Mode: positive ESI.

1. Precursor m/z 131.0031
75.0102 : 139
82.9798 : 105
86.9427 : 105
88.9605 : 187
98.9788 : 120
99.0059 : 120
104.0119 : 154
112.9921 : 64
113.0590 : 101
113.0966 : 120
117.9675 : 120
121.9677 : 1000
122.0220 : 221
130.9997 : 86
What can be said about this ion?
Likely inorganic or metal-containing ion. A better scan would help confirm this. (p = 0.76). RT = 354 s

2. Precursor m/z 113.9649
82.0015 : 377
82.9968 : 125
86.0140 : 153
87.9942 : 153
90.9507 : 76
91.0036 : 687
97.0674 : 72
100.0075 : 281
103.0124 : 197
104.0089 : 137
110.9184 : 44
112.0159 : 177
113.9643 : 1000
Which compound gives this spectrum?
Likely iron adduct ion: FeC2H4NO+. A better scan would help confirm this. (p = 0.94). RT = 367 s

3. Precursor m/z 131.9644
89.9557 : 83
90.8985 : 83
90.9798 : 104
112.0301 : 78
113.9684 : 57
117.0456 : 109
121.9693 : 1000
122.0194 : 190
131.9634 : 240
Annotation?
Likely inorganic or metal-containing ion. (p = 0.65). RT = 369 s

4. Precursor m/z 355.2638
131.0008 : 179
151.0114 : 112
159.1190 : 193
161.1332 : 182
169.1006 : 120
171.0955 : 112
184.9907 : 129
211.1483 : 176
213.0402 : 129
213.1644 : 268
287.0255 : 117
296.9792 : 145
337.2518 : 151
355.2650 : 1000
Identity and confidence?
Ion formula probably C24H35O2+. RT = 371 s

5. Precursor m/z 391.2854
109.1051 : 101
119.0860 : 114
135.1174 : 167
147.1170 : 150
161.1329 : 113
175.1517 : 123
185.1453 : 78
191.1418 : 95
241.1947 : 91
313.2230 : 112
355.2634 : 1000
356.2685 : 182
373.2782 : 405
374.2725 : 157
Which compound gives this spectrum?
Composition C24H39O4+; not identified further. RT = 371 s

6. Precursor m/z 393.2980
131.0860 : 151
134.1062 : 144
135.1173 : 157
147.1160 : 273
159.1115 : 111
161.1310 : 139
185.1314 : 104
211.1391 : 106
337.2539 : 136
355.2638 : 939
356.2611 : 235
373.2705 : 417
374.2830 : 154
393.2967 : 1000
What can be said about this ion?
No confident formula. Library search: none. RT = 375 s

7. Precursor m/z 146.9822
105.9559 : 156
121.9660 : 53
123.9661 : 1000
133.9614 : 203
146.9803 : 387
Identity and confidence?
Likely inorganic or metal-containing ion. (p = 0.80). RT = 377 s

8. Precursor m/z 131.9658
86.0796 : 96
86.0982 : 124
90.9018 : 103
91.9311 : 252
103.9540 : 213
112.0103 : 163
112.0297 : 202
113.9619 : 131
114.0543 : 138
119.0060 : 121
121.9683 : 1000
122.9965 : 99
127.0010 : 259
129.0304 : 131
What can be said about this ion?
Likely inorganic or metal-containing ion. A better scan would help confirm this. (p = 0.75). RT = 382 s

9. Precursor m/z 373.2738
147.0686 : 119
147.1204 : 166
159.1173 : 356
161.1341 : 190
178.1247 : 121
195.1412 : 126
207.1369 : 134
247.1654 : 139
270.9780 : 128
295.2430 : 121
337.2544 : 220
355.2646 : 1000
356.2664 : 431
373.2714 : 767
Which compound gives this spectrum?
Mass differences fit H2O to 355.2646, 2 H2O to 337.2544. No confident formula. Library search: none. RT = 383 s

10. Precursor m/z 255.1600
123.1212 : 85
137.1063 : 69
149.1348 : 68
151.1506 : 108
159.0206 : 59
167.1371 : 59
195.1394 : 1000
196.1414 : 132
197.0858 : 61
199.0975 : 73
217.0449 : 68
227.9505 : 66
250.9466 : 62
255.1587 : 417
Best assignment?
Ion formula probably C14H23O4+. (p = 0.79). RT = 386 s.
Peaks:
  195.1394 C12H19O2+ (C2H4O2 lost)
  199.0975 C10H15O4+ (C4H8 lost)
  255.1587 C14H23O4+ (precursor)

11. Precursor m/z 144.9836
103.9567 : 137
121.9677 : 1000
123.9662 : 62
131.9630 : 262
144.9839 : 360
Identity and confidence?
Likely chromium adduct ion: CrC2H7NO3+. A better scan would help confirm this. (p = 0.84). RT = 389 s

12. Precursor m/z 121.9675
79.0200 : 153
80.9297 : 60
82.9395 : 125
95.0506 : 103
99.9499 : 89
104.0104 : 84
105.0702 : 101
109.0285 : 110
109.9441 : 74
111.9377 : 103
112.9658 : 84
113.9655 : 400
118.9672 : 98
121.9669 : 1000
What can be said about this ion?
Likely inorganic or metal-containing ion. (p = 0.65). RT = 391 s

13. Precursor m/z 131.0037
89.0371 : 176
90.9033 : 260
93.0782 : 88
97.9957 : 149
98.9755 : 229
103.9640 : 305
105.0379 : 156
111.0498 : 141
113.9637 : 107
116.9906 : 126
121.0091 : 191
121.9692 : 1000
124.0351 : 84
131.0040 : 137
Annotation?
Likely inorganic or metal-containing ion. A better scan would help confirm this. (p = 0.55). RT = 394 s

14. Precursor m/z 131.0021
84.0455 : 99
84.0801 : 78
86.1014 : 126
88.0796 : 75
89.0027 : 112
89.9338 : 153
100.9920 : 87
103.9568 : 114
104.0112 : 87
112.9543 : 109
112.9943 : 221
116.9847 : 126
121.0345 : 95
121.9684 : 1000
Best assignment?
Likely inorganic or metal-containing ion. A better scan would help confirm this. (p = 0.72). RT = 397 s

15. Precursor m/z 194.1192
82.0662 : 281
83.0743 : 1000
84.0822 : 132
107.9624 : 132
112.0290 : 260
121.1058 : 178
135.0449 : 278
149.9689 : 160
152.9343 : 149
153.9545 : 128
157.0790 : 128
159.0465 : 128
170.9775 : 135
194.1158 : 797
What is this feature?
No confident formula. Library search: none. RT = 400 s

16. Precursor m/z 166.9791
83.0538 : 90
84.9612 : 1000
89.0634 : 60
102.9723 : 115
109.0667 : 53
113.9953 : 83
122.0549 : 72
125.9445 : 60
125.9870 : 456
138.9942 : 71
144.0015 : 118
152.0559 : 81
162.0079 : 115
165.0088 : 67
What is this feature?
Likely inorganic or metal-containing ion. (p = 0.80). RT = 401 s

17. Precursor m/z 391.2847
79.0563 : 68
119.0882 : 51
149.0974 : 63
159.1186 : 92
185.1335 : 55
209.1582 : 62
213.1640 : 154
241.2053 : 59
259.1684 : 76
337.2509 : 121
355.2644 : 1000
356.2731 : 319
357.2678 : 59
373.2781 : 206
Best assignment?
[M+H]+ of C24H38O4; a weak lead is 12-Ketolithocholic acid, CC(CCC(=O)O)C1CCC2C3CCC4CC(O)CCC4(C)C3CC(=O)C12C or something close to it. Class: Steroids and steroid derivatives. A better scan would help confirm this. (p = 0.52). RT = 404 s.
Peaks:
  149.0974 C10H13O+
  159.1186 C12H15+
  185.1335 C14H17+
  355.2644 C24H35O2+ (2 H2O lost)
  356.2731 C24H36O2+•
  373.2781 C24H37O3+ (H2O lost)
Candidates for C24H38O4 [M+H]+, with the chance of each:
  12-Ketolithocholic acid, CC(CCC(=O)O)C1CCC2C3CCC4CC(O)CCC4(C)C3CC(=O)C12C, p=0.10
  3beta-Hydroxy-11-oxo-5beta-cholan-24-oic Acid, CC(CCC(=O)O)C1CCC2C3CCC4CC(O)CCC4(C)C3C(=O)CC12C, p=0.05
  not listed, p=0.85

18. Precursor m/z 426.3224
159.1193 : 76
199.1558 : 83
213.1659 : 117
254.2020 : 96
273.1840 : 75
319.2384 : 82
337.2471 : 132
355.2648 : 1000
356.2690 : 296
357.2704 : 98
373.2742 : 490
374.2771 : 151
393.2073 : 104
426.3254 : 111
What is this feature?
[M+NH4]+ of C24H40O5; a weak lead is cholic acid, CC(CCC(=O)O)C1CCC2C3C(O)CC4CC(O)CCC4(C)C3CC(O)C12C or something close to it. RT = 404 s

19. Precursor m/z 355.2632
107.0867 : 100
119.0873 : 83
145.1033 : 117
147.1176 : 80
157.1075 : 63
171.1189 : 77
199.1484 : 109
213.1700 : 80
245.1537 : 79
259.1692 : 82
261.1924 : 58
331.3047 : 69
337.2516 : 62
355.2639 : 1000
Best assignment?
Ion formula probably C24H35O2+. RT = 405 s

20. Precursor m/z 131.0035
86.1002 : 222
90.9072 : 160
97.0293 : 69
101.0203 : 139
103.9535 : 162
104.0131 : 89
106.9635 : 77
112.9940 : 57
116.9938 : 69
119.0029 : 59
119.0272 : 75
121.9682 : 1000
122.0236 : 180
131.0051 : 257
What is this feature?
Likely inorganic or metal-containing ion. (p = 0.80). RT = 415 s

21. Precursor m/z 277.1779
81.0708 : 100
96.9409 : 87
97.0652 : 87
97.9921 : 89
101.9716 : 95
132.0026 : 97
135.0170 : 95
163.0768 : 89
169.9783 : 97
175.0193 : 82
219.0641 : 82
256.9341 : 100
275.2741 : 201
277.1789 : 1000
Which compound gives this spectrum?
Ion formula probably C15H26NaO3+. Another ion of the same compound would help confirm this. RT = 416 s

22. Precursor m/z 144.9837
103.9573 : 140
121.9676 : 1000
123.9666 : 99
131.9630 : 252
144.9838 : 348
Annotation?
Ion formula probably C5H2N2NaS+. This spectrum alone may not be enough to confirm it. Much of the strong signal is not assigned to this ion. RT = 421 s

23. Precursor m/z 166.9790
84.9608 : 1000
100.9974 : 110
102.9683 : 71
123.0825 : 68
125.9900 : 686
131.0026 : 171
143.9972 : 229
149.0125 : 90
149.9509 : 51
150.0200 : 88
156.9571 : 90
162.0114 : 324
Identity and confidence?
Likely iron adduct ion: FeC6H7O2+. (p = 0.90). RT = 430 s

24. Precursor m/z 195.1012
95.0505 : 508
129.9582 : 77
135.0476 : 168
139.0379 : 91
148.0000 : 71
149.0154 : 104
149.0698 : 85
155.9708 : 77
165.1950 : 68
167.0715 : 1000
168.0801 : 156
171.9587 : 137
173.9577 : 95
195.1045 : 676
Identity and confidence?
C11H15O3+; most likely C11H14O3 as [M+H]+. No structure assigned. (p = 0.90). RT = 441 s.
Peaks:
  95.0505 C6H7O+
  167.0715 C9H11O3+ (C2H4 lost)
  168.0801 C9H12O3+•
  195.1045 C11H15O3+ (precursor)
Candidates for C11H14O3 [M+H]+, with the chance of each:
  Butyl paraben, CCCCOC(=O)c1ccc(O)cc1, p=0.26
  Ethyl 4-ethoxybenzoate, CCOC(=O)c1ccc(OCC)cc1, p=0.18
  not listed, p=0.56

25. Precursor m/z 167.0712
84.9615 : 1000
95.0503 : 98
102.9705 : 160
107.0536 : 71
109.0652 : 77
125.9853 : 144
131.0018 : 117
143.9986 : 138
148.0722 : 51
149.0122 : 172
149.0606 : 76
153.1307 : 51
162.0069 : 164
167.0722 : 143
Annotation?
Ion formula probably C9H11O3+. Much of the strong signal is not assigned to this ion. RT = 442 s

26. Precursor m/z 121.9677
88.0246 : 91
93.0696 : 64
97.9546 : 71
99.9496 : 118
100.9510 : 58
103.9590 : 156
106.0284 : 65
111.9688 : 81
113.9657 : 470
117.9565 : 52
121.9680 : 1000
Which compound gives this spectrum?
Likely inorganic or metal-containing ion. (p = 0.80). RT = 442 s

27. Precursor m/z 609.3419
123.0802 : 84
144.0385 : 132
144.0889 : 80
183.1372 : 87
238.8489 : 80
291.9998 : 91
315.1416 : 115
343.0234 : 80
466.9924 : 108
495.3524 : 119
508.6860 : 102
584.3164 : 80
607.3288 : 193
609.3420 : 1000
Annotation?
Composition C34H50NaO8+; not identified further. Another ion of the same compound would help confirm this. RT = 443 s

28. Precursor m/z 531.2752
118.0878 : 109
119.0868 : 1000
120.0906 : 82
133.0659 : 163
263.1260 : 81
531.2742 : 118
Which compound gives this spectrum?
No confident formula. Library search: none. RT = 447 s

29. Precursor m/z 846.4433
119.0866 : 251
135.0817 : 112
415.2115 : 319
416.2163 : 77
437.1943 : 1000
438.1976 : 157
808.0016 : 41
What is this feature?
Ion formula probably C48H64NO12+. Another ion of the same compound would help confirm this. (p = 0.76). RT = 448 s.
Peaks:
  119.0866 C9H11+
  135.0817 C9H11O+
  415.2115 C31H27O+
  437.1943 C33H25O+

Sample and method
Species: Mus musculus
Mass spectrometer: maXis 4G
Preparation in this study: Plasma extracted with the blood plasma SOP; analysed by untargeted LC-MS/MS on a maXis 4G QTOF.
Run details: group: specific-pathogen-free mouse
Title: Nobel twin study blood plasma
Repository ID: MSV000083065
